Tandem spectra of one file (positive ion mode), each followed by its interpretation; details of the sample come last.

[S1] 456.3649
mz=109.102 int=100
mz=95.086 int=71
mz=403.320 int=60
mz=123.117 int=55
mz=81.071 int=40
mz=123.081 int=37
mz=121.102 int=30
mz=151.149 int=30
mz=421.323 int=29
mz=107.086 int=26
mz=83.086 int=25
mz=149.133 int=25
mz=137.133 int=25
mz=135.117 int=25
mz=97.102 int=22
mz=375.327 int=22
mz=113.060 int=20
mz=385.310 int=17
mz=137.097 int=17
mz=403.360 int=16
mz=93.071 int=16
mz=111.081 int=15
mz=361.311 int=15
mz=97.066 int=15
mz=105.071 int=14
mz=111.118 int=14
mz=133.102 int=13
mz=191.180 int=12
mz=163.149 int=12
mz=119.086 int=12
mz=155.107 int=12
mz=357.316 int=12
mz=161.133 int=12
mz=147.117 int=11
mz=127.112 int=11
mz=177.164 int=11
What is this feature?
Fragments with one fitting formula: 163.149 C12H19+, 161.133 C12H17+, 151.149 C11H19+, 149.133 C11H17+, 147.117 C11H15+, 137.133 C10H17+, 137.097 C9H13O+, 135.117 C10H15+, 133.102 C10H13+, 127.112 C8H15O+, 123.117 C9H15+, 123.081 C8H11O+, 121.102 C9H13+, 119.086 C9H11+, 113.060 C6H9O2+, 111.118 C8H15+, 111.081 C7H11O+, 109.102 C8H13+, 107.086 C8H11+, 105.071 C8H9+, 97.102 C7H13+, 97.066 C6H9O+, 95.086 C7H11+, 93.071 C7H9+, 83.086 C6H11+, 81.071 C6H9+. Elutes at 463 s.

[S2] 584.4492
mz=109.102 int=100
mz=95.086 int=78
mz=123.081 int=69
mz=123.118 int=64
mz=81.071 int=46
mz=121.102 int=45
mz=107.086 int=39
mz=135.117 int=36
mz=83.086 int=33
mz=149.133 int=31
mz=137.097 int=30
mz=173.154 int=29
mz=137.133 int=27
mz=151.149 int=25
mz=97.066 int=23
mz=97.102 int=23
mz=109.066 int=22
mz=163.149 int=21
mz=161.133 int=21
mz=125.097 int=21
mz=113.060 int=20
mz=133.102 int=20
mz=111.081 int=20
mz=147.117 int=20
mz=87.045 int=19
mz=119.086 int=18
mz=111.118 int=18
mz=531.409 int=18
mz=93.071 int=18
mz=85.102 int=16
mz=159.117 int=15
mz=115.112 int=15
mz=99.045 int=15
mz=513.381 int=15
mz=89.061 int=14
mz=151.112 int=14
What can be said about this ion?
Candidate ion formulas, none certain: C40H58NO2+ 0.77. Assuming C40H58NO2+: fragments: 173.154 C10H21O2+, 163.149 C12H19+, 161.133 C12H17+, 159.117 C12H15+, 151.149 C11H19+, 151.112 C10H15O+, 149.133 C11H17+, 147.117 C11H15+, 137.133 C10H17+, 137.097 C9H13O+, 135.117 C10H15+, 133.102 C10H13+, 125.097 C8H13O+, 123.118 C9H15+, 123.081 C8H11O+, 121.102 C9H13+, 119.086 C9H11+, 115.112 C7H15O+, 113.060 C6H9O2+, 111.118 C8H15+, 111.081 C7H11O+, 109.102 C8H13+, 109.066 C7H9O+, 107.086 C8H11+, 99.045 C5H7O2+, 97.102 C7H13+, 97.066 C6H9O+, 95.086 C7H11+, 93.071 C7H9+, 87.045 C4H7O2+, 85.102 C6H13+, 83.086 C6H11+, 81.071 C6H9+. Elutes at 463 s.

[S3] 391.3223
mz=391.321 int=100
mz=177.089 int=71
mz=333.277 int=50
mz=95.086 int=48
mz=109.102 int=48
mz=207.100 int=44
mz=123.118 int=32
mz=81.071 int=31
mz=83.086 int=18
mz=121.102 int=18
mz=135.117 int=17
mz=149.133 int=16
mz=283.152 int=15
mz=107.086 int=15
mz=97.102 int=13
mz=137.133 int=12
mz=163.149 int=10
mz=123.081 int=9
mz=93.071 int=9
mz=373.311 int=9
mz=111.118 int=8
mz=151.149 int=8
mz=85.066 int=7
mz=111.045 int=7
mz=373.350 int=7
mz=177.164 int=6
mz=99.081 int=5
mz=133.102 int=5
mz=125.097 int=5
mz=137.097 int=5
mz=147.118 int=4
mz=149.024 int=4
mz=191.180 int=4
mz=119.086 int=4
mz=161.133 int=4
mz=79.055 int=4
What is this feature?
The ion is C25H43O3+. Another ion of the same compound would help confirm this. Estimated probability 0.93. Elutes at 465 s.
Fragment ions: 79.055 = C6H7+; 81.071 = C6H9+; 83.086 = C6H11+; 85.066 = C5H9O+; 93.071 = C7H9+; 95.086 = C7H11+; 97.102 = C7H13+; 99.081 = C6H11O+; 107.086 = C8H11+; 109.102 = C8H13+; 111.045 = C6H7O2+; 111.118 = C8H15+; 119.086 = C9H11+; 121.102 = C9H13+; 123.081 = C8H11O+; 123.118 = C9H15+; 125.097 = C8H13O+; 133.102 = C10H13+; 135.117 = C10H15+; 137.097 = C9H13O+; 137.133 = C10H17+; 147.118 = C11H15+; 149.133 = C11H17+; 151.149 = C11H19+; 161.133 = C12H17+; 163.149 = C12H19+; 177.164 = C13H21+; 191.180 = C14H23+; 373.311 = C25H41O2+ loss of H2O; 391.321 = C25H43O3+ (precursor)

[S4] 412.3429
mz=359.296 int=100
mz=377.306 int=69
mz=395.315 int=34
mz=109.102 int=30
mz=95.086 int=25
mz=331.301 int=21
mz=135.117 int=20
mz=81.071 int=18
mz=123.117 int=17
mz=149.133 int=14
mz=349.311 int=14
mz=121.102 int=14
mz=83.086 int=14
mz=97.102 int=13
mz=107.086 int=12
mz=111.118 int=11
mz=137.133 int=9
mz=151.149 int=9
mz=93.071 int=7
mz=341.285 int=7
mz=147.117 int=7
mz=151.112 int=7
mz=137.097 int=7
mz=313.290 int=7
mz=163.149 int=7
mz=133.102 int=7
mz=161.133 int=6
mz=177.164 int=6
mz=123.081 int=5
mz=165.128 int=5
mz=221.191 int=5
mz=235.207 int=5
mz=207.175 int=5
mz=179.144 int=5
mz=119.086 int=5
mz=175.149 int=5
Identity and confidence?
Likely formula C24H42O4 ([M+NH4]+, ion C24H46NO4+). Estimated probability 0.83. Elutes at 465 s.
Fragment ions: 81.071 = C6H9+; 83.086 = C6H11+; 93.071 = C7H9+; 95.086 = C7H11+; 97.102 = C7H13+; 107.086 = C8H11+; 109.102 = C8H13+; 111.118 = C8H15+; 119.086 = C9H11+; 121.102 = C9H13+; 123.081 = C8H11O+; 123.117 = C9H15+; 133.102 = C10H13+; 135.117 = C10H15+; 137.097 = C9H13O+; 137.133 = C10H17+; 147.117 = C11H15+; 149.133 = C11H17+; 151.112 = C10H15O+; 151.149 = C11H19+; 161.133 = C12H17+; 163.149 = C12H19+; 165.128 = C11H17O+; 175.149 = C13H19+; 177.164 = C13H21+; 179.144 = C12H19O+; 207.175 = C14H23O+; 221.191 = C15H25O+ loss of C9H21NO3; 235.207 = C16H27O+ loss of C8H19NO3; 313.290 = C23H37+ loss of CH9NO4; 331.301 = C23H39O+ loss of CH7NO3; 341.285 = C24H37O+ loss of H9NO3; 349.311 = C23H41O2+ loss of CH5NO2; 359.296 = C24H39O2+ loss of 2 H2O + NH3; 377.306 = C24H41O3+ loss of H2O + NH3

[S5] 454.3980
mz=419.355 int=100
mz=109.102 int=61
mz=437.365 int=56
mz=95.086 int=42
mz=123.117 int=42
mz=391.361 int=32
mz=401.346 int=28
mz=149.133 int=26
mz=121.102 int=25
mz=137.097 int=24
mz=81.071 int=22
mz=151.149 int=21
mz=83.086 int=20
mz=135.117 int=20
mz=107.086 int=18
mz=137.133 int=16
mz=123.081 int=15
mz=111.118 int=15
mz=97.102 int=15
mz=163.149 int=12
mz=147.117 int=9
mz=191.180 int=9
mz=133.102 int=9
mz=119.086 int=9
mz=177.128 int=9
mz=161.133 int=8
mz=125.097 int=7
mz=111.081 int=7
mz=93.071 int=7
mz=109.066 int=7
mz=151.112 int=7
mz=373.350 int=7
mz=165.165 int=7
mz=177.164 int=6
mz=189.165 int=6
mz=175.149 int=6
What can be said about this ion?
Fragments with one fitting formula: 165.165 C12H21+, 163.149 C12H19+, 161.133 C12H17+, 151.149 C11H19+, 151.112 C10H15O+, 149.133 C11H17+, 147.117 C11H15+, 137.133 C10H17+, 137.097 C9H13O+, 135.117 C10H15+, 133.102 C10H13+, 125.097 C8H13O+, 123.117 C9H15+, 123.081 C8H11O+, 121.102 C9H13+, 119.086 C9H11+, 111.118 C8H15+, 111.081 C7H11O+, 109.102 C8H13+, 109.066 C7H9O+, 107.086 C8H11+, 97.102 C7H13+, 95.086 C7H11+, 93.071 C7H9+, 83.086 C6H11+, 81.071 C6H9+. Elutes at 466 s.

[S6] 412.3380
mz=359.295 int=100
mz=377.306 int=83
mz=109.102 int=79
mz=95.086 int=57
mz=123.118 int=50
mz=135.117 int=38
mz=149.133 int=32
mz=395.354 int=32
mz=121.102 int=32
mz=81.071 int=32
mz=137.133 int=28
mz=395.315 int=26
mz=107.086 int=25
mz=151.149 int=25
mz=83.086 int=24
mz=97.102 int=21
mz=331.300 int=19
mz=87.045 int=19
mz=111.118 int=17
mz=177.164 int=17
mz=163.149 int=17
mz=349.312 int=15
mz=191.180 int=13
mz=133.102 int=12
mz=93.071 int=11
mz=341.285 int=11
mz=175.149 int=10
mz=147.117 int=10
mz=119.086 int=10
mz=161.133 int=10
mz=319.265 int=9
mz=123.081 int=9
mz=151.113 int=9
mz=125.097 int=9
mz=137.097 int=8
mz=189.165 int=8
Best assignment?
Fragments with one fitting formula: 163.149 C12H19+, 161.133 C12H17+, 151.149 C11H19+, 151.113 C10H15O+, 149.133 C11H17+, 147.117 C11H15+, 137.133 C10H17+, 137.097 C9H13O+, 135.117 C10H15+, 133.102 C10H13+, 125.097 C8H13O+, 123.118 C9H15+, 123.081 C8H11O+, 121.102 C9H13+, 119.086 C9H11+, 111.118 C8H15+, 109.102 C8H13+, 107.086 C8H11+, 97.102 C7H13+, 95.086 C7H11+, 93.071 C7H9+, 87.045 C4H7O2+, 83.086 C6H11+, 81.071 C6H9+. Elutes at 466 s.

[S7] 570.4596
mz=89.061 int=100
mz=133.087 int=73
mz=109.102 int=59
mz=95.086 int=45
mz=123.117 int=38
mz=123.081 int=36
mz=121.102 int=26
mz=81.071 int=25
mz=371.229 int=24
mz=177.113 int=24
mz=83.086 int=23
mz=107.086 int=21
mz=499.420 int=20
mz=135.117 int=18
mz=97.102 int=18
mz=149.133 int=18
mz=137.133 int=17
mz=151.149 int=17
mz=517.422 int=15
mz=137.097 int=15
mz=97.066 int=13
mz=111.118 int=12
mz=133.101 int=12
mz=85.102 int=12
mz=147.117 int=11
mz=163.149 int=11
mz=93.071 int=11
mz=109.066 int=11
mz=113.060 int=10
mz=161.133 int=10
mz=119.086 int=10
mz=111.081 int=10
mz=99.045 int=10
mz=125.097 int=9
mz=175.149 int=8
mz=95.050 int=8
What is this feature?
Likely formula C29H60O9 ([M+NH4]+, ion C29H64NO9+). A better scan would help confirm this. Estimated probability 0.90. Elutes at 466 s.
Fragment ions: 81.071 = C6H9+; 83.086 = C6H11+; 85.102 = C6H13+; 89.061 = C4H9O2+; 93.071 = C7H9+; 95.050 = C6H7O+; 95.086 = C7H11+; 97.066 = C6H9O+; 97.102 = C7H13+; 99.045 = C5H7O2+; 107.086 = C8H11+; 109.066 = C7H9O+; 109.102 = C8H13+; 111.081 = C7H11O+; 111.118 = C8H15+; 113.060 = C6H9O2+; 119.086 = C9H11+; 121.102 = C9H13+; 123.081 = C8H11O+; 123.117 = C9H15+; 125.097 = C8H13O+; 133.087 = C6H13O3+; 133.101 = C10H13+; 135.117 = C10H15+; 137.097 = C9H13O+; 137.133 = C10H17+; 147.117 = C11H15+; 149.133 = C11H17+; 151.149 = C11H19+; 161.133 = C12H17+; 163.149 = C12H19+; 175.149 = C13H19+; 177.113 = C8H17O4+; 371.229 = C16H35O9+ loss of C13H29N
Structure candidates for C29H60O9 [M+NH4]+, most likely first: CCCCCCCCCCCC(C)OCCOCCOCCOCCOCCOCCOCCOCCO: 23%; CCCCCCCCCCCCCOCCOCCOCCOCCOCCOCCOCCOCCO: 13%; CCCCCCCCCCC(CC)OCCOCCOCCOCCOCCOCCOCCOCCO (in silico): 3%; CCCCCCC(CCCCCC)OCCOCCOCCOCCOCCOCCOCCOCCO (in silico): 3%; not listed: 58%

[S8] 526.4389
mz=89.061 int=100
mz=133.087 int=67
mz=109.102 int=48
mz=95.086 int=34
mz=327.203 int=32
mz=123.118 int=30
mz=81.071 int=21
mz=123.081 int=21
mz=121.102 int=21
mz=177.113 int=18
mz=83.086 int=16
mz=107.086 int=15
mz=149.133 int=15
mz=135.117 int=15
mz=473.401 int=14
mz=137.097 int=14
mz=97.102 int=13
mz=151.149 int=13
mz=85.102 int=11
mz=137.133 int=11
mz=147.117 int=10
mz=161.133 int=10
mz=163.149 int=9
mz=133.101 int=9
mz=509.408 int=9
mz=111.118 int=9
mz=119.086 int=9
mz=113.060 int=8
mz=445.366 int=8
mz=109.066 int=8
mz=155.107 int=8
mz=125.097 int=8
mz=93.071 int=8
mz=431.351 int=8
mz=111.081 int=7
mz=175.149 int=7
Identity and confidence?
Fragments with one fitting formula: 163.149 C12H19+, 161.133 C12H17+, 155.107 C9H15O2+, 151.149 C11H19+, 149.133 C11H17+, 147.117 C11H15+, 137.133 C10H17+, 137.097 C9H13O+, 135.117 C10H15+, 133.101 C10H13+, 133.087 C6H13O3+, 125.097 C8H13O+, 123.118 C9H15+, 123.081 C8H11O+, 121.102 C9H13+, 119.086 C9H11+, 113.060 C6H9O2+, 111.118 C8H15+, 111.081 C7H11O+, 109.102 C8H13+, 109.066 C7H9O+, 107.086 C8H11+, 97.102 C7H13+, 95.086 C7H11+, 93.071 C7H9+, 89.061 C4H9O2+, 85.102 C6H13+, 83.086 C6H11+, 81.071 C6H9+. Elutes at 467 s.

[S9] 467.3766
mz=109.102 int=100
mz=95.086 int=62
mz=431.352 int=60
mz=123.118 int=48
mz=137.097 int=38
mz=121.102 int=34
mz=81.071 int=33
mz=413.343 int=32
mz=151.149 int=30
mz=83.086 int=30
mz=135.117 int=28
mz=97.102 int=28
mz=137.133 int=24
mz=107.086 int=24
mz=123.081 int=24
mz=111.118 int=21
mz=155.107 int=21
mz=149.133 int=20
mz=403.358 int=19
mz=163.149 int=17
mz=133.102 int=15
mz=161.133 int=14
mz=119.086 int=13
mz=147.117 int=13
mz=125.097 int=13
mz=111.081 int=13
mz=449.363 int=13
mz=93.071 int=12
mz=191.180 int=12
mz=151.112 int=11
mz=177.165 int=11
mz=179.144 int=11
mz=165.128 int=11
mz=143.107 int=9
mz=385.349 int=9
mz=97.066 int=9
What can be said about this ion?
Tentative composition C28H51O5+. Estimated probability 0.84. Elutes at 467 s.
Fragment ions: 81.071 = C6H9+; 83.086 = C6H11+; 93.071 = C7H9+; 95.086 = C7H11+; 97.066 = C6H9O+; 97.102 = C7H13+; 107.086 = C8H11+; 109.102 = C8H13+; 111.081 = C7H11O+; 111.118 = C8H15+; 119.086 = C9H11+; 121.102 = C9H13+; 123.081 = C8H11O+; 123.118 = C9H15+; 125.097 = C8H13O+; 133.102 = C10H13+; 135.117 = C10H15+; 137.097 = C9H13O+; 137.133 = C10H17+; 143.107 = C8H15O2+; 147.117 = C11H15+; 149.133 = C11H17+; 151.112 = C10H15O+; 151.149 = C11H19+; 155.107 = C9H15O2+; 161.133 = C12H17+; 163.149 = C12H19+; 165.128 = C11H17O+; 177.165 = C13H21+; 179.144 = C12H19O+; 191.180 = C14H23+; 385.349 = C27H45O+ loss of CH6O4; 403.358 = C27H47O2+ loss of CH2O2 + H2O; 413.343 = C28H45O2+ loss of 3 H2O

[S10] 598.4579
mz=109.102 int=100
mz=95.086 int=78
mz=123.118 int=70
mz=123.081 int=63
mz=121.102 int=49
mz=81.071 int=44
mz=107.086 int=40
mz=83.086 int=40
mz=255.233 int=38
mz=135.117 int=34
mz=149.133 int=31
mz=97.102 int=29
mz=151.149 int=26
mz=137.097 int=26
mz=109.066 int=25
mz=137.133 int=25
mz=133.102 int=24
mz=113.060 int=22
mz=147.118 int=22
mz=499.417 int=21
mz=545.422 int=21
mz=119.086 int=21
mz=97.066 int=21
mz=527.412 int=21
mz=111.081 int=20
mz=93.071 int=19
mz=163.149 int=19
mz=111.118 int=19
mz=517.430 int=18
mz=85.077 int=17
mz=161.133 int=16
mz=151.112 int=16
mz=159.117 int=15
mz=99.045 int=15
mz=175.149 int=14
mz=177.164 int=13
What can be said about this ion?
Fragments with one fitting formula: 163.149 C12H19+, 161.133 C12H17+, 159.117 C12H15+, 151.149 C11H19+, 151.112 C10H15O+, 149.133 C11H17+, 147.118 C11H15+, 137.133 C10H17+, 137.097 C9H13O+, 135.117 C10H15+, 133.102 C10H13+, 123.118 C9H15+, 123.081 C8H11O+, 121.102 C9H13+, 119.086 C9H11+, 113.060 C6H9O2+, 111.118 C8H15+, 111.081 C7H11O+, 109.102 C8H13+, 109.066 C7H9O+, 107.086 C8H11+, 99.045 C5H7O2+, 97.102 C7H13+, 97.066 C6H9O+, 95.086 C7H11+, 93.071 C7H9+, 85.077 C4H9N2+, 83.086 C6H11+, 81.071 C6H9+. Elutes at 468 s.

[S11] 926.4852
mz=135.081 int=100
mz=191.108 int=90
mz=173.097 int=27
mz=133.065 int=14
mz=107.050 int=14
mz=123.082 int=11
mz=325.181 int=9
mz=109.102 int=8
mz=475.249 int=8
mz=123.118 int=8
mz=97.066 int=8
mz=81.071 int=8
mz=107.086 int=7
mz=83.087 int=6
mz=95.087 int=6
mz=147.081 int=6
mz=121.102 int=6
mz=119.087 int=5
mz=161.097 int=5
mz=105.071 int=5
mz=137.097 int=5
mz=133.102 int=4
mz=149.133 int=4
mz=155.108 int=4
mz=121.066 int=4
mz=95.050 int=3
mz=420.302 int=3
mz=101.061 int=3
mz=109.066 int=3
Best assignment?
Tentatively CC(C)(c1ccc(OCC(O)COc2ccc(C(C)(C)c3ccc(OCC4CO4)cc3)cc2)cc1)c1ccc(OCC(O)COc2ccc(C(C)(C)c3ccc(OCC4CO4)cc3)cc2)cc1 (C57H64O10, [M+NH4]+). Class: Benzene and substituted derivatives. Estimated probability 0.61. Elutes at 468 s.
Fragment ions: 81.071 = C6H9+; 83.087 = C6H11+; 95.087 = C7H11+; 97.066 = C6H9O+; 105.071 = C8H9+; 107.050 = C7H7O+; 107.086 = C8H11+; 109.102 = C8H13+; 119.087 = C9H11+; 121.102 = C9H13+; 123.082 = C8H11O+; 123.118 = C9H15+; 133.065 = C9H9O+; 133.102 = C10H13+; 135.081 = C9H11O+; 137.097 = C9H13O+; 147.081 = C10H11O+; 149.133 = C11H17+; 161.097 = C11H13O+; 173.097 = C12H13O+; 191.108 = C12H15O2+; 325.181 = C21H25O3+; 475.249 = C30H35O5+
Structure candidates for C57H64O10 [M+NH4]+, most likely first: CC(C)(c1ccc(OCC(O)COc2ccc(C(C)(C)c3ccc(OCC4CO4)cc3)cc2)cc1)c1ccc(OCC(O)COc2ccc(C(C)(C)c3ccc(OCC4CO4)cc3)cc2)cc1: 61%; not listed: 39%

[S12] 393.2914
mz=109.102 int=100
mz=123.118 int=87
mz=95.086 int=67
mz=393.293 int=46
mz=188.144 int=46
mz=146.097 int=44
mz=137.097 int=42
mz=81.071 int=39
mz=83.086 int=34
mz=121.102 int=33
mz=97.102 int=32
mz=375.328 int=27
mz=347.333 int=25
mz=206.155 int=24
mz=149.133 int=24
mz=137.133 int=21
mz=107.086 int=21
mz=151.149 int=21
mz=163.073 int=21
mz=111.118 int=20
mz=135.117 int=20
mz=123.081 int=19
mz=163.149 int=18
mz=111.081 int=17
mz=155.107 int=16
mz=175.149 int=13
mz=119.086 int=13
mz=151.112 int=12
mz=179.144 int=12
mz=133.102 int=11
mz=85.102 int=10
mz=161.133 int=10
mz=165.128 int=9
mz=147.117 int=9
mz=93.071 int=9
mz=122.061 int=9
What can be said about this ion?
Candidate ion formulas, none certain: C26H37N2O+ 0.57. The first would be C26H36N2O as [M+H]+. Assuming C26H37N2O+: fragment formulas: 206.155 C13H20NO+, 188.144 C13H18N+, 179.144 C12H19O+, 175.149 C13H19+, 165.128 C11H17O+, 163.149 C12H19+, 161.133 C12H17+, 151.149 C11H19+, 151.112 C10H15O+, 149.133 C11H17+, 147.117 C11H15+, 146.097 C10H12N+, 137.133 C10H17+, 137.097 C9H13O+, 135.117 C10H15+, 133.102 C10H13+, 123.118 C9H15+, 123.081 C8H11O+, 122.061 C7H8NO+, 121.102 C9H13+, 119.086 C9H11+, 111.118 C8H15+, 111.081 C7H11O+, 109.102 C8H13+, 107.086 C8H11+, 97.102 C7H13+, 95.086 C7H11+, 93.071 C7H9+, 85.102 C6H13+, 83.086 C6H11+, 81.071 C6H9+. Elutes at 469 s.

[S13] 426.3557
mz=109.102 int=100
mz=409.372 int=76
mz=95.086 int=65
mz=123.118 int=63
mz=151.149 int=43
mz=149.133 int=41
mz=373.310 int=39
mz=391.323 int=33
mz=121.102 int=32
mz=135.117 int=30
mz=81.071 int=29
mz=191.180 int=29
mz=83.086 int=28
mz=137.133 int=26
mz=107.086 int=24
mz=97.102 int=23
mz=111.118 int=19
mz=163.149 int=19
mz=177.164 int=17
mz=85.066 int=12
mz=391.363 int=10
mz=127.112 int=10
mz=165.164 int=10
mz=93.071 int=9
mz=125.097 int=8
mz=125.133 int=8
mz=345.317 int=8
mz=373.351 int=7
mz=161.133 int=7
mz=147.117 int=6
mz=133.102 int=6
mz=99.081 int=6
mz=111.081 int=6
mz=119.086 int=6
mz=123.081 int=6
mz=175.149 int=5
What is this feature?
Fragments with one fitting formula: 165.164 C12H21+, 163.149 C12H19+, 161.133 C12H17+, 151.149 C11H19+, 149.133 C11H17+, 147.117 C11H15+, 137.133 C10H17+, 135.117 C10H15+, 133.102 C10H13+, 127.112 C8H15O+, 125.133 C9H17+, 125.097 C8H13O+, 123.118 C9H15+, 123.081 C8H11O+, 121.102 C9H13+, 119.086 C9H11+, 111.118 C8H15+, 111.081 C7H11O+, 109.102 C8H13+, 107.086 C8H11+, 99.081 C6H11O+, 97.102 C7H13+, 95.086 C7H11+, 93.071 C7H9+, 85.066 C5H9O+, 83.086 C6H11+, 81.071 C6H9+. Elutes at 470 s.

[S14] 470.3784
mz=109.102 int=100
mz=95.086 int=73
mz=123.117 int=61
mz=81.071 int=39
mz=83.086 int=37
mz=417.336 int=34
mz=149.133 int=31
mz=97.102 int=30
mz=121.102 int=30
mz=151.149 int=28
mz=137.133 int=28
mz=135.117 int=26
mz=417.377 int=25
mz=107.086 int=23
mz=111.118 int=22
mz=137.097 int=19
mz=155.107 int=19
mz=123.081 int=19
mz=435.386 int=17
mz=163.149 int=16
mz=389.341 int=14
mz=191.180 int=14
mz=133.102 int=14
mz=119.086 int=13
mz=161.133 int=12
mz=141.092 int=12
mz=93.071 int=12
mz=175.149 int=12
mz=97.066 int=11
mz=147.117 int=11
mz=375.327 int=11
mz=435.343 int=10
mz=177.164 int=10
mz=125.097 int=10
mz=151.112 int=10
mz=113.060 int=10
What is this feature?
Fragments with one fitting formula: 163.149 C12H19+, 161.133 C12H17+, 155.107 C9H15O2+, 151.149 C11H19+, 151.112 C10H15O+, 149.133 C11H17+, 147.117 C11H15+, 141.092 C8H13O2+, 137.133 C10H17+, 137.097 C9H13O+, 135.117 C10H15+, 133.102 C10H13+, 125.097 C8H13O+, 123.117 C9H15+, 123.081 C8H11O+, 121.102 C9H13+, 119.086 C9H11+, 113.060 C6H9O2+, 111.118 C8H15+, 109.102 C8H13+, 107.086 C8H11+, 97.102 C7H13+, 97.066 C6H9O+, 95.086 C7H11+, 93.071 C7H9+, 83.086 C6H11+, 81.071 C6H9+. Elutes at 470 s.

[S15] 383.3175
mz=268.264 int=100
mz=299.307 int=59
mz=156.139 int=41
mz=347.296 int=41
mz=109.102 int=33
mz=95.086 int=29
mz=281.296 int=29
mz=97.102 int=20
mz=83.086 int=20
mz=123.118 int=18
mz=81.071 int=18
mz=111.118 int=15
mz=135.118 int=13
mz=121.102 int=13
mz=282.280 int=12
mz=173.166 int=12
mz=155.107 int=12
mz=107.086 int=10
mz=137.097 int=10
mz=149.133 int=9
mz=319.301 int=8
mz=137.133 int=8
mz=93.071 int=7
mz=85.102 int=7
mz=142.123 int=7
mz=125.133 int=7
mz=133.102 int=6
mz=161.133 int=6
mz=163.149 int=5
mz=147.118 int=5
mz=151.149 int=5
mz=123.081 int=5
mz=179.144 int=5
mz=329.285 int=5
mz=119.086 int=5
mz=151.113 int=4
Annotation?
Neutral losses: 2 H2O to 347.296. Fragments with one fitting formula: 173.166 C9H21N2O+, 163.149 C12H19+, 161.133 C12H17+, 156.139 C9H18NO+, 155.107 C9H15O2+, 151.149 C11H19+, 149.133 C11H17+, 147.118 C11H15+, 142.123 C8H16NO+, 137.133 C10H17+, 137.097 C9H13O+, 135.118 C10H15+, 133.102 C10H13+, 125.133 C9H17+, 123.118 C9H15+, 121.102 C9H13+, 111.118 C8H15+, 109.102 C8H13+, 107.086 C8H11+, 97.102 C7H13+, 95.086 C7H11+, 93.071 C7H9+, 85.102 C6H13+, 83.086 C6H11+, 81.071 C6H9+. Elutes at 470 s.

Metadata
Listed for the study as a whole: Epicoccum, Bacillus
MS platform: Q Exactive
Study design: Crude extracts of fungal and bacterial strains isolated from citrus trees under high citrus greening (HLB) pressure were profiled by LC-MS. All strains inhibited Liberibacter crescens in vitro. The design has no replicated comparison groups.
Preparation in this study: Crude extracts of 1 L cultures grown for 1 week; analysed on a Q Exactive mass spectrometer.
Material: crude extract of culture
Time: 1 week
Project: Florida Citrus Strains crude extracts - 02212020
Tags: citrus
Repository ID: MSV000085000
